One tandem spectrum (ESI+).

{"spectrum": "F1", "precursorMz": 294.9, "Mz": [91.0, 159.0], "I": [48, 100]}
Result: Reads as inorganic or metal-containing ion. (p = 0.80). RT = 753 s

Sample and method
Study organism: Bryozoan and Tunicates
Instrument: maXis
Study design: Extracts of bryozoan and tunicate invertebrates from a reef were profiled by UPLC-MS/MS for molecular networking.
Preparation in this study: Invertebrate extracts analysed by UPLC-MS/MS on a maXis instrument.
Method: UPLC-MS/MS, maXis
Material: invertebrate extract (bryozoan or tunicate)
Study: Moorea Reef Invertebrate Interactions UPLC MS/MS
